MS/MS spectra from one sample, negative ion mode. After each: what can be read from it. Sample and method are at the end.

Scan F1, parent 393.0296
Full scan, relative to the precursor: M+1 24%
strong (>30%): 283.0247 298.0482 [C16H10O6-•]
Call: Likely formula C17H14O9S ([M-H]-, ion C17H13O9S-). Observed at 5.1 min. Collision energy 30.
Possible structures for C17H14O9S [M-H]- (probability): Kaempferol 7,4'-dimethyl ether 3-O-sulfate, COc1ccc(-c2oc3cc(OC)cc(O)c3c(=O)c2OS(=O)(=O)O)cc1 (0.13) | COc1ccc(-c2cc(=O)c3c(O)cc(OC)c(OS(=O)(=O)O)c3o2)cc1 (0.05) | none of these (0.82)

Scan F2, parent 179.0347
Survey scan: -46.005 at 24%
strong (>30%): 134.0363 [C8H6O2-•] 135.0445 [C8H7O2- (loss of CO2)]
Call: The ion is C9H7O4-. May be an in-source fragment. Observed at 4.8 min. Collision energy 30.

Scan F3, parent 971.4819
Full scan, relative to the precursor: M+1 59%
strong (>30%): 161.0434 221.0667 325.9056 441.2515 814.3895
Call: Tentative composition C48H75O20-. This scan alone may not settle the call. Observed at 5.0 min. Collision energy 30.

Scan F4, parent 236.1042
strong (>30%): 148.0535 [C9H8O2-•] 163.0764 [C10H11O2- (loss of CH3N3O)] 177.0916
medium (5-30%): 149.0970 [C10H13O- (loss of CHN3O2)]
Call: Likely formula C11H15N3O3 ([M-H]-, ion C11H14N3O3-). Observed at 4.9 min. Collision energy 30.

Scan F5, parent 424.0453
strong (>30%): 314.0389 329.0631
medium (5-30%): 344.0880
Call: Tentative composition C18H15O10S-. The selected precursor is its M+1 isotope peak. Observed at 5.1 min. Collision energy 30.

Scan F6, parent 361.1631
strong (>30%): 221.1555 [C14H21O2-] 236.1050 [C13H16O4-•]
medium (5-30%): 220.1482
Call: [M-H+HCOONa]- of C17H26O4; best candidate, uncertain: CC(C)(C)C1=CC(O)(CCC(=O)O)C=C(C(C)(C)C)C1=O. This ion alone may not settle the call. Observed at 4.9 min. Collision energy 30.

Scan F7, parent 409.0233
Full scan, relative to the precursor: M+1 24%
strong (>30%): 299.0183 314.0430 [C16H10O7-•]
medium (5-30%): 329.0674 [C17H13O7- (loss of SO3)]
Call: Likely formula C17H14O10S ([M-H]-, ion C17H13O10S-). Class: Flavonoids. Observed at 5.1 min. Collision energy 30.

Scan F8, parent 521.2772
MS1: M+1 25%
strong (>30%): 161.0244 [C9H5O3-] 429.2285 [C25H33O6- (loss of C3H8O3)]
medium (5-30%): 285.2027 447.2377 [C25H35O7- (loss of C3H6O2)] 521.2762 [C28H41O9- (precursor)]
Call: The ion is C28H41O9-. This scan alone may not settle the call. Observed at 5.1 min. Collision energy 30.

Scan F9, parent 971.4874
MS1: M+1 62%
strong (>30%): 149.0423 161.0445 [C6H9O5-] 221.0674 [C8H13O7-]
Call: Tentative composition C48H75O20-. Observed at 5.0 min. Collision energy 30.
Possible structures for C47H74O18 [M+HCOO]- (probability): COC1OC(OC2C(C(=O)O)OC(OC3CCC4(C)C(CCC5(C)C4CC=C4C6CC(C)(C)CCC6(C(=O)OC6OC(CO)C(O)C(O)C6O)CCC45C)C3(C)C)C(O)C2O)C(O)C1O (0.12) | none of these (0.88)

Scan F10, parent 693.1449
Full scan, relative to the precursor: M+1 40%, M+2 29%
strong (>30%): 191.0547 [C7H11O6-] 339.0493 [C18H11O7-]
medium (5-30%): 683.1981
Call: Likely formula C34H30O16 ([M-H]-, ion C34H29O16-). This scan alone may not settle the call. Observed at 4.9 min. Collision energy 30.

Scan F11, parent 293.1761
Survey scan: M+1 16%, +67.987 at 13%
strong (>30%): 136.0894 [C9H12O-•] 192.1160 [C12H16O2-•] 193.1592 [C13H21O-]
medium (5-30%): 220.1460 [C14H20O2-•] 221.1563
Call: [M-H]- of C17H26O4; best candidate, uncertain: CC(C)(C)C1=CC(O)(CCC(=O)O)C=C(C(C)(C)C)C1=O. Class: Prenol lipids. Observed at 5.0 min. Collision energy 30.
Possible structures for C17H26O4 [M-H]- (probability): CC(C)(C)C1=CC(O)(CCC(=O)O)C=C(C(C)(C)C)C1=O (0.62) | 2-(3,5-ditert-butyl-4-hydroxyphenoxy)propanoic acid, CC(Oc1cc(C(C)(C)C)c(O)c(C(C)(C)C)c1)C(=O)O (0.07) | none of these (0.31)

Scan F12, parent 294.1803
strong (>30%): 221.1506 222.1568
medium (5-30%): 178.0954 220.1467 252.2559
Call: Tentative composition C17H25O4-. The selected precursor is its M+1 isotope peak. Observed at 5.0 min. Collision energy 30.

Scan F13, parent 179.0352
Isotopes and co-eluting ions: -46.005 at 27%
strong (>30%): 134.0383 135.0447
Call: The ion is C9H7O4-. Observed at 5.0 min. Collision energy 30.

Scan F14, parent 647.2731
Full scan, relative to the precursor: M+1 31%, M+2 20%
strong (>30%): 161.0247 [C9H5O3-] 603.2835 [C32H43O11- (loss of CO2)]
medium (5-30%): 179.0340 [C9H7O4-]
Call: Likely formula C33H44O13 ([M-H]-, ion C33H43O13-). Observed at 5.1 min. Collision energy 30.

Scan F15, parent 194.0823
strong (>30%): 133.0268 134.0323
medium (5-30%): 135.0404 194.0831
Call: Likely formula C10H13NO3 ([M-H]-, ion C10H12NO3-). Some main peaks are unassigned, so the spectrum may be mixed. The spectrum may be mixed. Observed at 5.0 min. Collision energy 30.

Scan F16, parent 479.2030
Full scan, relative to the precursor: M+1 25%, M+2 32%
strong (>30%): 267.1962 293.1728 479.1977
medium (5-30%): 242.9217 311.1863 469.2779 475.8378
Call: Ranked ion formulas (unconfirmed): C23H31N2O9- 0.20. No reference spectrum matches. Observed at 4.9 min. Collision energy 30.

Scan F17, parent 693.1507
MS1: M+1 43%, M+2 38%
strong (>30%): 339.0504 [C18H11O7-]
medium (5-30%): 295.0607 [C17H11O5-]
Call: Likely formula C34H30O16 ([M-H]-, ion C34H29O16-). This scan alone may not settle the call. Observed at 5.0 min. Collision energy 30.

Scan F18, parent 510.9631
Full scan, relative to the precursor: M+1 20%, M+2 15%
strong (>30%): 431.0051 [C17H12NaO10S- (loss of SO3)]
medium (5-30%): 313.0365 [C16H9O7-] 415.9886
weak (<5%): 213.0405 [C9H9O6-] 415.9779
Call: Tentative composition C17H12NaO13S2-. This ion alone may not settle the call. Observed at 4.9 min. Collision energy 30.

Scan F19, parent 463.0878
strong (>30%): 300.0280 [C15H8O7-•]
medium (5-30%): 301.0357 [C15H9O7-] 314.0405
Call: [M-H]- of C21H20O12; a weak lead is Isoquercitroside, O=c1c(OC2OC(C(O)CO)C(O)C2O)c(-c2ccc(O)c(O)c2)oc2cc(O)cc(O)c12 or something close to it. Class: Flavonoids. Observed at 5.1 min. Collision energy 30.
Possible structures for C21H20O12 [M-H]- (probability): Hyperoside, O=c1c(OC2OC(CO)C(O)C(O)C2O)c(-c2ccc(O)c(O)c2)oc2cc(O)cc(O)c12 (0.27) | Isoquercitroside, O=c1c(OC2OC(C(O)CO)C(O)C2O)c(-c2ccc(O)c(O)c2)oc2cc(O)cc(O)c12 (0.07) | Isoquercetrin, O=c1c(OCC2OC(O)C(O)C(O)C2O)c(-c2ccc(O)c(O)c2)oc2cc(O)cc(O)c12 (0.03) | none of these (0.63)

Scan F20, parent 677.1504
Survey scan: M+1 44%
strong (>30%): 353.0876 [C16H17O9-] 515.1205 [C25H23O12-]
medium (5-30%): 191.0562 [C7H11O6-]
Call: Tentative composition C34H29O15-. Observed at 5.0 min. Collision energy 30.
Possible structures for C34H30O15 [M-H]- (probability): 3,4,5-tricaffeoylquinic acid, O=C(C=Cc1ccc(O)c(O)c1)OC1CC(O)(C(=O)O)CC(OC(=O)C=Cc2ccc(O)c(O)c2)C1OC(=O)C=Cc1ccc(O)c(O)c1 (0.48) | 1,3,5-Tricaffeoylquinic acid, O=C(C=Cc1ccc(O)c(O)c1)OC1CC(OC(=O)C=Cc2ccc(O)c(O)c2)(C(=O)O)CC(OC(=O)C=Cc2ccc(O)c(O)c2)C1O (0.14) | none of these (0.38)

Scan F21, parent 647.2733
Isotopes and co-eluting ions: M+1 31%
strong (>30%): 161.0240 [C9H5O3-] 603.2828 [C32H43O11- (loss of CO2)]
medium (5-30%): 179.0336 [C9H7O4-]
Call: Likely formula C33H44O13 ([M-H]-, ion C33H43O13-). Observed at 4.9 min. Collision energy 30.

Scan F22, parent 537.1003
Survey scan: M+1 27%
strong (>30%): 375.0711
medium (5-30%): 201.0175 [C9H6NaO4-]
Call: Likely 3,4-di-O-caffeoylquinic acid, O=C(C=Cc1ccc(O)c(O)c1)OC1CC(O)(C(=O)O)CC(O)C1OC(=O)C=Cc1ccc(O)c(O)c1 (C25H24O12, [M+Na-2H]-). Class: Organooxygen compounds. This ion alone may not settle the call. Observed at 5.1 min. Collision energy 30.

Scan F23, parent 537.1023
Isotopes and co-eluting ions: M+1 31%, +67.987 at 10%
strong (>30%): 375.0698
medium (5-30%): 173.0457 [C7H9O5-] 179.0341 [C9H7O4- caffeate] 201.0159 [C9H6NaO4-]
Call: Likely 3,4-di-O-caffeoylquinic acid, O=C(C=Cc1ccc(O)c(O)c1)OC1CC(O)(C(=O)O)CC(O)C1OC(=O)C=Cc1ccc(O)c(O)c1 (C25H24O12, [M+Na-2H]-). Class: Organooxygen compounds. This ion alone may not settle the call. Observed at 5.0 min. Collision energy 30.

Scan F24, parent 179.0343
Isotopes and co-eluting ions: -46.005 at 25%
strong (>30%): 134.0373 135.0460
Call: The ion is C9H7O4-. May be an in-source fragment. Observed at 5.1 min. Collision energy 30.

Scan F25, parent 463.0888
strong (>30%): 300.0259 [C15H8O7-•] 301.0332 [C15H9O7-]
medium (5-30%): 236.9365 271.0256
Call: [M-H]- of C21H20O12; probably Hyperoside, O=c1c(OC2OC(CO)C(O)C(O)C2O)c(-c2ccc(O)c(O)c2)oc2cc(O)cc(O)c12 or a near isomer. Class: Flavonoids. Observed at 4.9 min. Collision energy 30.
Possible structures for C21H20O12 [M-H]- (probability): Hyperoside, O=c1c(OC2OC(CO)C(O)C(O)C2O)c(-c2ccc(O)c(O)c2)oc2cc(O)cc(O)c12 (0.28) | Isoquercitroside, O=c1c(OC2OC(C(O)CO)C(O)C2O)c(-c2ccc(O)c(O)c2)oc2cc(O)cc(O)c12 (0.09) | none of these (0.63)

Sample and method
Organism or sample type: Ipomoea batatas
MS platform: Shimadzu LCMS-9030
This injection: material: leaves; extract: 80% methanol; strain: Atacama; method: reversed-phase C18, negative mode, Shimadzu LCMS-9030 qTOF; sample source: leaves Biological Replication
Study: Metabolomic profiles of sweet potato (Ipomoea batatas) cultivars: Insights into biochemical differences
